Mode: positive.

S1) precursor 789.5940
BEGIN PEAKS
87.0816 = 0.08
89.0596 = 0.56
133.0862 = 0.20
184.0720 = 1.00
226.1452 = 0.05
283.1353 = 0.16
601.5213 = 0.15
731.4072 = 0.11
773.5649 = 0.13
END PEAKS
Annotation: Small ions: 133.0862 C6H13O3+, 89.0596 C4H9O2+. Often a marker: 133.0862 (polyethylene glycol unit), 89.0596 (polyethylene glycol unit); isomers are possible. RT 5.6 min.

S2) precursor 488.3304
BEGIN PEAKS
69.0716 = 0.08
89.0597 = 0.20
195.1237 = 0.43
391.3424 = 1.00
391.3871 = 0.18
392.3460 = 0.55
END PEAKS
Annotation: [M+NH4]+ of C22H46O8S; a weak lead is CCCCCCCCCCCCCCOCCOCCOCCOCCOS(=O)(=O)O or something close to it. (p = 0.59). RT 3.3 min.
Ranked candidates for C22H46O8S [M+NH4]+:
  0.59 CCCCCCCCCCCCCCOCCOCCOCCOCCOS(=O)(=O)O
  0.41 none of these
Fragment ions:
  391.3424 C22H47O5+ (loss of H3NO3S)
  195.1237 C8H19O5+
  89.0597 C4H9O2+

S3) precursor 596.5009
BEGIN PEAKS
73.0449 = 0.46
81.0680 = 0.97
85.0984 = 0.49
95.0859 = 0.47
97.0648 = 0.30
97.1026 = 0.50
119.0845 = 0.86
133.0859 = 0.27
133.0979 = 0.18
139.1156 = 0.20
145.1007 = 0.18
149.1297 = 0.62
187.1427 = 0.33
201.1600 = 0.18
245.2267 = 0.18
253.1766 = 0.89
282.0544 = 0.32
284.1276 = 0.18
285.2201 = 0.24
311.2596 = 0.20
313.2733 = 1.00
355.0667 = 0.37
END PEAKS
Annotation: Small ions: 145.1007 C11H13+, 95.0859 C7H11+. RT 5.3 min.

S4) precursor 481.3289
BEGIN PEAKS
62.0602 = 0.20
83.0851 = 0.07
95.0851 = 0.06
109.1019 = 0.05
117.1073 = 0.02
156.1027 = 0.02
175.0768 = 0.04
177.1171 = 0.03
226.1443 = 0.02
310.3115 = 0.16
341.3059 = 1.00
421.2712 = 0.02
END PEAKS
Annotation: [M+H]+ of C24H49O7P; a weak lead is CCCCCCCCCCCCCCCCCC(=O)OCC(O)COP(=O)(O)OCCC or something close to it. Class: Glycerophospholipids. (p = 0.53). RT 4.2 min.
Ranked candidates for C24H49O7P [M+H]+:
  0.53 CCCCCCCCCCCCCCCCCC(=O)OCC(O)COP(=O)(O)OCCC
  0.03 CCCCCCCCCCCCCCCCCC(=O)OC(CO)COP(=O)(O)OCCC (in silico)
  0.44 none of these
Fragment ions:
  341.3059 C21H41O3+ (loss of C3H9O4P)
  109.1019 C8H13+
  95.0851 C7H11+
  83.0851 C6H11+

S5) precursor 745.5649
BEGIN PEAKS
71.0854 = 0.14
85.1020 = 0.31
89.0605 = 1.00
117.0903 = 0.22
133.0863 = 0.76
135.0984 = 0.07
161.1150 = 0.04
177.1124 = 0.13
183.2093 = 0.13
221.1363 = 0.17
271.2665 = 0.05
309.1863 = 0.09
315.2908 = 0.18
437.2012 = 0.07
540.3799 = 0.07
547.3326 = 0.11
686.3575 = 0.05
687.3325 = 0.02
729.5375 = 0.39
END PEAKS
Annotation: Small ions: 133.0863 C6H13O3+, 89.0605 C4H9O2+, 85.1020 C6H13+, 71.0854 C5H11+. Often a marker: 133.0863 (polyethylene glycol unit), 89.0605 (polyethylene glycol unit); isomers are possible. RT 3.5 min.

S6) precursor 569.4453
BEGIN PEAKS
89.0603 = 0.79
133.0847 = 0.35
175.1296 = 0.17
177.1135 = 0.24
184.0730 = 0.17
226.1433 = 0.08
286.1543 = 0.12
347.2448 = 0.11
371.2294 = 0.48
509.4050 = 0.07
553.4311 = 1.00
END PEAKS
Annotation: Ion formula probably C33H61O7+. RT 3.6 min.

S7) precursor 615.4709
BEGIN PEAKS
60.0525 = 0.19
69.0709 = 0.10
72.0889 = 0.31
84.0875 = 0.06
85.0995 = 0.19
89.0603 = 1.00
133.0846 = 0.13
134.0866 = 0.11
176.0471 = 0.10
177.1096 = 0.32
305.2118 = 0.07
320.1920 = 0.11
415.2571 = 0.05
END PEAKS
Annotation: Small ions: 89.0603 C4H9O2+, 69.0709 C5H9+. Often a marker: 89.0603 (polyethylene glycol unit); isomers are possible. RT 4.5 min.

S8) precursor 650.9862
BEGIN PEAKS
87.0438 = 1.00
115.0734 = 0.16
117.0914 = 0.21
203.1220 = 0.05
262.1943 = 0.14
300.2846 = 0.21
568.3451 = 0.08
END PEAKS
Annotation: Small ions: 117.0914 C6H13O2+, 87.0438 C4H7O2+. RT 3.4 min.

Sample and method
MS platform: 6560 Q-TOF LC/MS
Study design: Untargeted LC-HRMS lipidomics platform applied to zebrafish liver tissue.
Run type: pooled QC
Title: Lipidomics of zebrafish liver tissues
Keywords: lipidomics
